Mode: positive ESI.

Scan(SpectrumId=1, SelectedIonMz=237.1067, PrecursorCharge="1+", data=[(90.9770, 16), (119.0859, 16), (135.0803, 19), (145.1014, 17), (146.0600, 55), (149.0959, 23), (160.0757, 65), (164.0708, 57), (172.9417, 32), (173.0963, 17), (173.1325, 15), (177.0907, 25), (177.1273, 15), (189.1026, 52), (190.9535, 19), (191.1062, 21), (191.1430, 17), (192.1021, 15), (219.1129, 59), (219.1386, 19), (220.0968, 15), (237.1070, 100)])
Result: Composition C7H14N6NaO2+; not identified further. Another ion of the same compound would help confirm this. Retention time: 1.5 min.

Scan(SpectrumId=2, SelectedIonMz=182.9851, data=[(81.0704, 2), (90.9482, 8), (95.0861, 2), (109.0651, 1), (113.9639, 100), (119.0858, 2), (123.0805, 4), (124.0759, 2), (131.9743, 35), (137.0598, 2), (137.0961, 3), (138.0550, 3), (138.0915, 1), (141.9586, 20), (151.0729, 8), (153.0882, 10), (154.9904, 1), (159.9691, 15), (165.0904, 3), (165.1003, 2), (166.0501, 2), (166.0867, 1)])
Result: Reads as iron adduct ion (FeC5H7N2O2+). This scan alone may not settle the call. Estimated probability 0.84. Retention time: 1.8 min.

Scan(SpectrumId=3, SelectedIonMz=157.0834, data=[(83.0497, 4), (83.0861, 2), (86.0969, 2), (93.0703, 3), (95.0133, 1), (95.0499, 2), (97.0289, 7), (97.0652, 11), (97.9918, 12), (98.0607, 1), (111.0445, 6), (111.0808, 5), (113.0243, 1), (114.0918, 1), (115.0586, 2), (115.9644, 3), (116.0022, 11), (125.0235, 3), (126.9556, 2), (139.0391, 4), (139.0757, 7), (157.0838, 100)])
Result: Fragments with one fitting formula: 111.0445 C6H7O2+, 98.0607 C5H8NO+, 97.0289 C5H5O2+, 83.0497 C5H7O+. Retention time: 1.9 min.

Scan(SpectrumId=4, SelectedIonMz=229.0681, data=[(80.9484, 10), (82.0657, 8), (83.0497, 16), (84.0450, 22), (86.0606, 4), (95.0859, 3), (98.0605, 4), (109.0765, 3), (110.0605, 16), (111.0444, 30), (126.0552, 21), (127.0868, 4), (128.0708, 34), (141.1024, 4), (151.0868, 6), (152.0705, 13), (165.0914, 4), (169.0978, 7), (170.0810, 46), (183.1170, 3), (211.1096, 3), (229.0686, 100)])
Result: Fragments with one fitting formula: 126.0552 C6H8NO2+, 110.0605 C6H8NO+, 109.0765 C6H9N2+, 83.0497 C5H7O+. Retention time: 1.6 min.

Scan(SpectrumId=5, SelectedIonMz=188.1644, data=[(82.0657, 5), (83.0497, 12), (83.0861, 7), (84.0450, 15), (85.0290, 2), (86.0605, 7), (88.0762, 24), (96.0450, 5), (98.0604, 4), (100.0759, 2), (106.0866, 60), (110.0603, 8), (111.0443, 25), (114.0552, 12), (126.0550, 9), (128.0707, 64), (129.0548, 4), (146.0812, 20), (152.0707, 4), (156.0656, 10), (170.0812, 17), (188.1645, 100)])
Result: Likely formula C10H21NO2 ([M+H]+, ion C10H22NO2+). Retention time: 1.4 min.

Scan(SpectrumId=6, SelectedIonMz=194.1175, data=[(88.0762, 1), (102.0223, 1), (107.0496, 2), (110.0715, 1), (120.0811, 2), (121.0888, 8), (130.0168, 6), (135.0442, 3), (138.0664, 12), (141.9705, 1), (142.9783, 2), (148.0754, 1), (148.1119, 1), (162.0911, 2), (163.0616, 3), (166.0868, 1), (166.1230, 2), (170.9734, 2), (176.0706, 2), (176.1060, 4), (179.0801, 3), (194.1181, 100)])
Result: Likely formula C11H15NO2 ([M+H]+, ion C11H16NO2+). Retention time: 1.6 min.

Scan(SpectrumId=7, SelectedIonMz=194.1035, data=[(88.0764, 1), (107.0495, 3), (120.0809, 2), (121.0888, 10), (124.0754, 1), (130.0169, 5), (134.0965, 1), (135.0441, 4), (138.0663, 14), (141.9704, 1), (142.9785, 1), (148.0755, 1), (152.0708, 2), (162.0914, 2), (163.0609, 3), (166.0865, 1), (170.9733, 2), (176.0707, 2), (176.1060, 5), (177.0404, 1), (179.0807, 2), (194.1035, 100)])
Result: Tentative composition C8H12N5O+. This scan alone may not settle the call. Retention time: 1.6 min.

Scan(SpectrumId=8, SelectedIonMz=284.2065, PrecursorCharge="1+", data=[(80.9487, 3), (89.0603, 57, "C4H9O2+"), (93.0706, 4, "C7H9+"), (133.0861, 52), (151.0971, 8, "C6H15O4+"), (177.1125, 6), (195.1229, 6, "C8H19O5+ (loss of C4H11NO)"), (221.1169, 4), (226.1432, 6), (239.1490, 100, "C10H23O6+ (loss of C2H7N)"), (249.1114, 5), (266.1441, 4), (266.1731, 4), (267.1278, 4)])
Result: [M+NH4]+ of C12H26O6; best candidate, uncertain: 3,6,9,12,15-Pentaoxaheptadecan-1-ol, CCOCCOCCOCCOCCOCCO. Likely class: Organooxygen compounds. Estimated probability 0.53. Retention time: 1.8 min.
Structure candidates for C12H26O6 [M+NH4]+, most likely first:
  3,6,9,12,15-Pentaoxaheptadecan-1-ol, CCOCCOCCOCCOCCOCCO, p=0.53
  something else, p=0.47

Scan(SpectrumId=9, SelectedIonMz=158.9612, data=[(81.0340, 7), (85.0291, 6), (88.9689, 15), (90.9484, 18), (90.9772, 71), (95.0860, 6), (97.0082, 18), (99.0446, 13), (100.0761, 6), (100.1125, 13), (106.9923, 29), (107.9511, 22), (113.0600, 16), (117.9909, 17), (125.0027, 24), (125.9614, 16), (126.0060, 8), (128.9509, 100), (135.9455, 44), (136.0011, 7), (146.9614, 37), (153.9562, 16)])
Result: Reads as iron adduct ion (FeC3H5NO3+). This scan alone may not settle the call. Estimated probability 0.95. Retention time: 1.4 min.

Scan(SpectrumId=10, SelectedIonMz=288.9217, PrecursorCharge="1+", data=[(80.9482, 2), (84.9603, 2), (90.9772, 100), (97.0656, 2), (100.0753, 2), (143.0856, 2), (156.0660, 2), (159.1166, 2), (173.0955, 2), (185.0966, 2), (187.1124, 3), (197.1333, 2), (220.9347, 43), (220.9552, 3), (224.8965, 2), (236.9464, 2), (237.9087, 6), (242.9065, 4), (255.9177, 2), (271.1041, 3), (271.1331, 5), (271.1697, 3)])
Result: Likely inorganic or metal-containing ion. This scan alone may not settle the call. Estimated probability 0.78. Retention time: 1.7 min.

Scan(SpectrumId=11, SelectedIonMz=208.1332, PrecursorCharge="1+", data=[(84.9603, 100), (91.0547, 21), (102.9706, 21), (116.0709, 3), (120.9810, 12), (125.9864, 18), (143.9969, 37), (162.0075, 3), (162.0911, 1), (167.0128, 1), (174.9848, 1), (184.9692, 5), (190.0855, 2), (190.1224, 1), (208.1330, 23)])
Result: Composition C12H18NO2+; not identified further. This scan alone may not settle the call. Much of the strong signal is not assigned to this ion. Retention time: 1.9 min.

Scan(SpectrumId=12, SelectedIonMz=346.1471, PrecursorCharge="1+", data=[(84.0815, 2, "C5H10N+"), (145.1023, 1, "C11H13+"), (167.0686, 1, "C7H12NaO3+"), (286.2936, 1), (288.1418, 15, "C11H23NNaO6+ (loss of C2H2O2)"), (302.1579, 13, "C12H25NNaO6+ (loss of CO2)"), (302.1899, 2), (346.1470, 100, "precursor")])
Result: Likely formula C13H25NO8 ([M+Na]+, ion C13H25NNaO8+). Another ion of the same compound would help confirm this. Estimated probability 0.72. Retention time: 1.4 min.

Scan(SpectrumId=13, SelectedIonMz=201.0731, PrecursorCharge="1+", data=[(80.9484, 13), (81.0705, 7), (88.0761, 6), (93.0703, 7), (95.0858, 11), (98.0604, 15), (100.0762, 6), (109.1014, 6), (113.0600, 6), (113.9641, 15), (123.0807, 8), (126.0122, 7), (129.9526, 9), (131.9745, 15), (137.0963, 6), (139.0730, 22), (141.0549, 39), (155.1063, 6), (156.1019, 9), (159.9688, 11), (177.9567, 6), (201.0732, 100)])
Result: Tentative composition C7H14NaO5+. This scan alone may not settle the call. Retention time: 1.6 min.

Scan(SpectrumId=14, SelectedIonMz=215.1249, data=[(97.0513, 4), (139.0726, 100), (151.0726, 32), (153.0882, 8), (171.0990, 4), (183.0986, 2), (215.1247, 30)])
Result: Tentatively 2-N,4-N-bis(methoxymethyl)-1,3,5-triazine-2,4,6-triamine, COCNc1nc(N)nc(NCOC)n1 or a related isomer (C7H14N6O2, [M+H]+). Estimated probability 0.51. Retention time: 1.7 min.
Structure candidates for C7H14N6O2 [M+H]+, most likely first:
  2-N,2-N-bis(methoxymethyl)-1,3,5-triazine-2,4,6-triamine, COCN(COC)c1nc(N)nc(N)n1, p=0.30
  2-N,4-N-bis(methoxymethyl)-1,3,5-triazine-2,4,6-triamine, COCNc1nc(N)nc(NCOC)n1, p=0.30
  something else, p=0.40

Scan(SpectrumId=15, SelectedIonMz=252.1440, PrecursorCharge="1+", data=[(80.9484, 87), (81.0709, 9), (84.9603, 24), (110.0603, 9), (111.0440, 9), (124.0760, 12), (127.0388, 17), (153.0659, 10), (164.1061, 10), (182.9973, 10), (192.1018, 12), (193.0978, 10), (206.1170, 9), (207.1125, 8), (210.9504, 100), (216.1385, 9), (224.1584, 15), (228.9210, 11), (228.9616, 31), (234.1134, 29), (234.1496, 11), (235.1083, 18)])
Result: Tentative composition C10H22NO6+. The call may need more than this one scan. Retention time: 1.6 min.

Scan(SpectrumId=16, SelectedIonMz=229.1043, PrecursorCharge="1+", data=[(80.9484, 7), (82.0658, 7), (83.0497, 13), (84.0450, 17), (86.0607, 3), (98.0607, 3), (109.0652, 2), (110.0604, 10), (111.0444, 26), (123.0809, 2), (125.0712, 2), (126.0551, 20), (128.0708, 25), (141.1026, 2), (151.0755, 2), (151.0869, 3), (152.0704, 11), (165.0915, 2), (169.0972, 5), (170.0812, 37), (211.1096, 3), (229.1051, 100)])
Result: Tentative composition C9H18NaO5+. The call may need more than this one scan. Retention time: 1.5 min.

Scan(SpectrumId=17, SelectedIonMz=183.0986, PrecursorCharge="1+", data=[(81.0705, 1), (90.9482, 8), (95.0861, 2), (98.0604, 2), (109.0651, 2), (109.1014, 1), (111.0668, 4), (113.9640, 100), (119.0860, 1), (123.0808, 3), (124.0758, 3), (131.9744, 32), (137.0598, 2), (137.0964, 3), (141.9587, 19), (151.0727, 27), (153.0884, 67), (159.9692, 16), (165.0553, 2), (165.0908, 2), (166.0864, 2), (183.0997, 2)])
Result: Tentative composition C6H11N6O+. Another ion of the same compound would help confirm this. Much of the strong signal is not assigned to this ion. Retention time: 1.5 min.

Scan(SpectrumId=18, SelectedIonMz=240.1803, PrecursorCharge="1+", data=[(89.0602, 52, "C4H9O2+"), (107.0706, 4, "C4H11O3+ (*OCCOCCO)"), (127.0390, 1), (133.0860, 29), (151.0966, 6, "C6H15O4+ (*OCCOCCOCCO)"), (177.1121, 6, "C8H17O4+ (loss of C2H9NO)"), (195.1227, 100, "C8H19O5+ (loss of C2H7N)"), (222.1136, 1)])
Result: [M+NH4]+ of C10H22O5, probably 3,6,9,12-Tetraoxatetradecan-1-ol, CCOCCOCCOCCOCCO. Likely class: Organooxygen compounds. Estimated probability 0.73. Retention time: 1.6 min.
Structure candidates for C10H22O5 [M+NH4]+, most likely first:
  3,6,9,12-Tetraoxatetradecan-1-ol, CCOCCOCCOCCOCCO, p=0.73
  something else, p=0.27

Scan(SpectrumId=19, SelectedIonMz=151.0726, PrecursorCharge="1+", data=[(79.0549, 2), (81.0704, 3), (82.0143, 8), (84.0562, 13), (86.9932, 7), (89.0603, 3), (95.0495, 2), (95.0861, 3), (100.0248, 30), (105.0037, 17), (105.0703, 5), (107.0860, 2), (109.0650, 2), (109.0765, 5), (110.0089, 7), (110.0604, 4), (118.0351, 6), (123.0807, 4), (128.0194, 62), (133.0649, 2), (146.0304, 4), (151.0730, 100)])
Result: Fragments with one fitting formula: 110.0604 C6H8NO+, 109.0765 C6H9N2+, 95.0861 C7H11+. Retention time: 1.9 min.

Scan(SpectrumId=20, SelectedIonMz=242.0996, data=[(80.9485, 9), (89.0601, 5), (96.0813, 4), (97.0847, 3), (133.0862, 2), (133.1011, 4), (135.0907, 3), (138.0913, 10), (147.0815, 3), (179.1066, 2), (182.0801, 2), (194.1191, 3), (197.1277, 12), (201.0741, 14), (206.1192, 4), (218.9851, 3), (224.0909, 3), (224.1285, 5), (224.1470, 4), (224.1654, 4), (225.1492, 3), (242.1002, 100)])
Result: Tentative composition C9H17NNaO5+. Retention time: 1.6 min.

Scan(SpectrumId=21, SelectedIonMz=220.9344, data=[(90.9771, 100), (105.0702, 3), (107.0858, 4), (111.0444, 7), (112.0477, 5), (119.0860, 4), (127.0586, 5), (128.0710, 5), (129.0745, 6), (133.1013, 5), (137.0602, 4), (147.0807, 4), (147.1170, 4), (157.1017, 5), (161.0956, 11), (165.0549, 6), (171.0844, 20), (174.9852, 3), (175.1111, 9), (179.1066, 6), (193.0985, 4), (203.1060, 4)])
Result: Not annotated. Retention time: 1.6 min.

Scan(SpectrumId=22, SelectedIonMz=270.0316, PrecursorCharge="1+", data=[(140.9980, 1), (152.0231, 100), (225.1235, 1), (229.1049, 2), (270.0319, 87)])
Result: [M+Na]+ of C8H10FN3O3S, probably Emtricitabine, Nc1nc(=O)n(C2CSC(CO)O2)cc1F. Estimated probability 0.80. Retention time: 1.8 min.
Structure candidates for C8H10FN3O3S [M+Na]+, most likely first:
  Emtricitabine, Nc1nc(=O)n(C2CSC(CO)O2)cc1F, p=0.80
  Nc1nc(=O)n(C2(CO)OCCS2)cc1F, p=0.06
  something else, p=0.14

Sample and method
Source given for the study: environmental samples
Instrument: Q Exactive
Preparation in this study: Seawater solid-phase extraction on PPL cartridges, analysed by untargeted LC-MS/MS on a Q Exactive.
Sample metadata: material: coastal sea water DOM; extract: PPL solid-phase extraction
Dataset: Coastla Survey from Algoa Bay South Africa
